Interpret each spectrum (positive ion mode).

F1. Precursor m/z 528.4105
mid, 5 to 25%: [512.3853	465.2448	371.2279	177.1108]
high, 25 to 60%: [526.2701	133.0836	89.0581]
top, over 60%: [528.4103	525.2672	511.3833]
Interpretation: C26H58NO9+; most likely C26H54O9 as [M+NH4]+. No structure assigned. Elutes at 357 s.

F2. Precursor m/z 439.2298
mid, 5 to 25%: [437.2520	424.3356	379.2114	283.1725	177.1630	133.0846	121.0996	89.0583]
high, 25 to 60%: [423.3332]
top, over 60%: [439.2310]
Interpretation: C21H36NaO8+; most likely C21H36O8 as [M+Na]+. No structure assigned. Elutes at 358 s.

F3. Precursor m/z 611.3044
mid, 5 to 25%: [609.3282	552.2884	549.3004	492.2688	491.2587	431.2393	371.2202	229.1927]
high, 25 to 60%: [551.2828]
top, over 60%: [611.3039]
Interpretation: Best ion formula, uncertain: C29H48NaO12+. This scan alone may not settle the call. Elutes at 361 s.

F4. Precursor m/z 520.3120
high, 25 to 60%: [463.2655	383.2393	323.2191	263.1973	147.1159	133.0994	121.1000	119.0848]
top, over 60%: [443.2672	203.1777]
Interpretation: Best ion formula, uncertain: C25H46NO10+. This scan alone may not settle the call. Elutes at 352 s.

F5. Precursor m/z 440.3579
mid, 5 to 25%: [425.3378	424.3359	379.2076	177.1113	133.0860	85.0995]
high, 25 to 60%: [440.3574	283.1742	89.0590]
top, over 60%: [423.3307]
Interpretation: Tentatively CCCCCCCCCCOCCOCCOCCOCCOCCOCCO or a related isomer (C22H46O7, [M+NH4]+). Likely class: Organooxygen compounds. Elutes at 356 s.
Chance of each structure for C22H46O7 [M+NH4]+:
CCCCCCCCCCOCCOCCOCCOCCOCCOCCO (61%)
CC(C)CCCCCCCOCCOCCOCCOCCOCCOCCO (5%)
CCCCCC(CCC)COCCOCCOCCOCCOCCOCCO (3%)
other (31%)

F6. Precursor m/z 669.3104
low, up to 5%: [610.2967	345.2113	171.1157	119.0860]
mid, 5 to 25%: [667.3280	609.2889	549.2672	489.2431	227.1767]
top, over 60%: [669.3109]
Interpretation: Fragments: 489.2431 C25H38NaO8+, 171.1157 C13H15+. Best ion formula, uncertain: C31H50NaO14+. Elutes at 349 s.

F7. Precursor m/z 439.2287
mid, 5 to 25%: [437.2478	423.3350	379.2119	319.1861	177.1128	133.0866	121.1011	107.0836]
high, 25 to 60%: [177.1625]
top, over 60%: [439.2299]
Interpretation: Best ion formula, uncertain: C21H36NaO8+. This scan alone may not settle the call. Elutes at 360 s.

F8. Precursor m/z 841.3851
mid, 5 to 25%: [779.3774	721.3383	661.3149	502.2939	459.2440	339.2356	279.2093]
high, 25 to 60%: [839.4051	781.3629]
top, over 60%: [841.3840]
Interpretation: Best ion formula, uncertain: C41H54N8NaO10+. This scan alone may not settle the call. Elutes at 362 s.

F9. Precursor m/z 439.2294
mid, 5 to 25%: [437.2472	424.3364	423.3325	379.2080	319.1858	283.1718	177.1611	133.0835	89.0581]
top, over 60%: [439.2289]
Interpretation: Fragments: 283.1718 C12H27O7+, 89.0581 C4H9O2+. C21H36NaO8+; most likely C21H36O8 as [M+Na]+. No structure assigned. Elutes at 359 s.

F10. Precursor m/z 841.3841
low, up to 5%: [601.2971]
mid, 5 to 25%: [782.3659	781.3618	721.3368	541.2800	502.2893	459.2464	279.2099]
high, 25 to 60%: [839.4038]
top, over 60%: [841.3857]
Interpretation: Best ion formula, uncertain: C41H54N8NaO10+. This scan alone may not settle the call. Elutes at 362 s.

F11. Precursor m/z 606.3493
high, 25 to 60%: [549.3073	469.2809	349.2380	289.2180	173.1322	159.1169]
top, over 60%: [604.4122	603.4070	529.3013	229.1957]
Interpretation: Best ion formula, uncertain: C29H52NO12+. This scan alone may not settle the call. Elutes at 359 s.

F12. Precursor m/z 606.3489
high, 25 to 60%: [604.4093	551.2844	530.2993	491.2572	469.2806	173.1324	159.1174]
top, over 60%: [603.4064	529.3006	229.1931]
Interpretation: The ion is C29H52NO12+. This scan alone may not settle the call. Elutes at 360 s.

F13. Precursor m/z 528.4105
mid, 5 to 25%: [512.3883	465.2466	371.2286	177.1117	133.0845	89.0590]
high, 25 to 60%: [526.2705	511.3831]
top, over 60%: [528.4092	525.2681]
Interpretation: C26H58NO9+; most likely C26H54O9 as [M+NH4]+. No structure assigned. Elutes at 355 s.

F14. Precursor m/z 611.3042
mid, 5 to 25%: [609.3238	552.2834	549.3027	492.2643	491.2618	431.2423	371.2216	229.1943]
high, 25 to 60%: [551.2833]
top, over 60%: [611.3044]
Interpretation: C29H48NaO12+; most likely C29H48O12 as [M+Na]+. No structure assigned. This scan alone may not settle the call. Elutes at 360 s.

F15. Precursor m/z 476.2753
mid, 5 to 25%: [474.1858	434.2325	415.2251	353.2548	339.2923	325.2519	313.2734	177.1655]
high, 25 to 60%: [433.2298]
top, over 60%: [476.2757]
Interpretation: Fragments: 433.2298 C19H39NaO7P+, 313.2734 C19H37O3+. Tentatively the lipid LPE 16:0 (C21H44NO7P, [M+Na]+). Elutes at 351 s.

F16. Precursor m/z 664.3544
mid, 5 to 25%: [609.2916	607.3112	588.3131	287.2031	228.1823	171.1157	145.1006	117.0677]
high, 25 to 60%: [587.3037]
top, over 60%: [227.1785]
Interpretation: Best ion formula, uncertain: C31H54NO14+. Another ion of the same compound would help confirm this. Elutes at 349 s.

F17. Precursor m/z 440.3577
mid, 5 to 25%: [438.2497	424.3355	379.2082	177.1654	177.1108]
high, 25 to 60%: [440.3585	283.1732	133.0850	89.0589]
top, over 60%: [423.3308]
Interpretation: Peaks explained: 423.3308 C22H47O7+, 89.0589 C4H9O2+. Tentatively CCCCCCCCCCOCCOCCOCCOCCOCCOCCO or a related isomer (C22H46O7, [M+NH4]+). Likely class: Organooxygen compounds. Elutes at 357 s.
Chance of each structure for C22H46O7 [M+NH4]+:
CCCCCCCCCCOCCOCCOCCOCCOCCOCCO (61%)
CC(C)CCCCCCCOCCOCCOCCOCCOCCOCCO (5%)
CCCCCC(CCC)COCCOCCOCCOCCOCCOCCO (3%)
other (31%)

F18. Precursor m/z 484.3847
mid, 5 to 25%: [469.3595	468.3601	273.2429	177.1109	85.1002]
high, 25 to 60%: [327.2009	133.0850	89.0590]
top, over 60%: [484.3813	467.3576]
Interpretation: Tentatively CCCCCCCCCCOCCOCCOCCOCCOCCOCCOCCO or a related isomer (C24H50O8, [M+NH4]+). Likely class: Organooxygen compounds. Elutes at 356 s.
Chance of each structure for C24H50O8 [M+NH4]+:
CCCCCCCCCCOCCOCCOCCOCCOCCOCCOCCO (58%)
CC(C)CCCCCCCOCCOCCOCCOCCOCCOCCOCCO (6%)
other (36%)

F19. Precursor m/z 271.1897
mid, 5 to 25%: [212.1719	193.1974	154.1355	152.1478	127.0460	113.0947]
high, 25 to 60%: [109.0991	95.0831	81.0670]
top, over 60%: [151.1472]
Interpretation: The ion is C15H27O4+. This scan alone may not settle the call. Much of the strong signal is not assigned to this ion. Elutes at 349 s.

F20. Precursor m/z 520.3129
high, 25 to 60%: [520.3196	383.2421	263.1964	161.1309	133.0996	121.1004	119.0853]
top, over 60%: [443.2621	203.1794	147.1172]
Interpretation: Best ion formula, uncertain: C25H46NO10+. This scan alone may not settle the call. Elutes at 353 s.

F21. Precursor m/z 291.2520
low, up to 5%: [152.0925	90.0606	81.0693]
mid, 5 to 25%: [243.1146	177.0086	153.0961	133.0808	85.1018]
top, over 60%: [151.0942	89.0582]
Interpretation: The ion is C16H35O4+. This scan alone may not settle the call. Much of the strong signal is not assigned to this ion. Elutes at 353 s.

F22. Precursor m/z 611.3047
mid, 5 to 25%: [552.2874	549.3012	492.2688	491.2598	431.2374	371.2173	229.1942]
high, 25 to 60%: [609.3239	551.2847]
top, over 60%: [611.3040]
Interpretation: Best ion formula, uncertain: C29H48NaO12+. This scan alone may not settle the call. Elutes at 359 s.

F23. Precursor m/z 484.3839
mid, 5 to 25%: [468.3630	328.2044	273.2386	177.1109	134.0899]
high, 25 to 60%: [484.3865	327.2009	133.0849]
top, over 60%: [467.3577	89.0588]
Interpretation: Candidate ion formulas, none certain: C23H55N3O5P+ 0.29. Neutral losses: NH3 to 467.3577. Fragments with one fitting formula: 89.0588 C4H9O2+. Possible markers: 89.0588 (polyethylene glycol unit). Elutes at 355 s.

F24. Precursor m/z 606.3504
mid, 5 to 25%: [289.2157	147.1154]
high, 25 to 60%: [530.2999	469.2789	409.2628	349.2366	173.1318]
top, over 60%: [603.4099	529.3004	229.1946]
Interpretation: Best ion formula, uncertain: C29H52NO12+. This scan alone may not settle the call. Elutes at 361 s.

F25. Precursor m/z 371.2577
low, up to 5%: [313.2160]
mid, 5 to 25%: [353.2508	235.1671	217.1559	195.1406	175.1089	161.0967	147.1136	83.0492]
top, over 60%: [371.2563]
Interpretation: The ion is C24H35O3+. Elutes at 351 s.

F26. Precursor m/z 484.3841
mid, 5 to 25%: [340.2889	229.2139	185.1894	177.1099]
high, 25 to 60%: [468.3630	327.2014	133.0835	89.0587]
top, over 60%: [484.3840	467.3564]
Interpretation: Tentatively CCCCCCCCCCOCCOCCOCCOCCOCCOCCOCCO or a related isomer (C24H50O8, [M+NH4]+). Likely class: Organooxygen compounds. Elutes at 357 s.
Chance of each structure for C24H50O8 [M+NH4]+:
CCCCCCCCCCOCCOCCOCCOCCOCCOCCOCCO (57%)
CC(C)CCCCCCCOCCOCCOCCOCCOCCOCCOCCO (6%)
other (37%)

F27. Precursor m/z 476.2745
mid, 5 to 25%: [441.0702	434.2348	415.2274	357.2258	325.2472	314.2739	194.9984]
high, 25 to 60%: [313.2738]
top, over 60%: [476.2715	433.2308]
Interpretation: Tentatively the lipid LPE 16:0 (C21H44NO7P, [M+Na]+). Elutes at 351 s.

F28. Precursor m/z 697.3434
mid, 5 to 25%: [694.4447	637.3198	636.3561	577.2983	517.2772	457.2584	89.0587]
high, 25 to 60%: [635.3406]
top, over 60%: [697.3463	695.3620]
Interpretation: Neutral losses: C2H4O2 to 637.3198, C6H12O6 to 517.2772. Fragments with one fitting formula: 89.0587 C4H9O2+. Elutes at 362 s.

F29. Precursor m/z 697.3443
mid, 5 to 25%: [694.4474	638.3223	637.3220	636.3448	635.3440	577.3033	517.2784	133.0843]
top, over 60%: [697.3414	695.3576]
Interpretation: Best ion formula, uncertain: C33H54NaO14+. This scan alone may not settle the call. Elutes at 361 s.

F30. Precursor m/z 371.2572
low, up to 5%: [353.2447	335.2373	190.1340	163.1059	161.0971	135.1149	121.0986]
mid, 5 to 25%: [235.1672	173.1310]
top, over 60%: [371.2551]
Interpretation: The ion is C24H35O3+. Elutes at 350 s.

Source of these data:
Source: Homo sapiens
MS platform: maXis
Study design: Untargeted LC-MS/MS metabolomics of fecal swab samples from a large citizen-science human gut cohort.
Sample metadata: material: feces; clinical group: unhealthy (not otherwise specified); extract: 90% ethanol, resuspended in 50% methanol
Data set: AmericanGut3K dataset
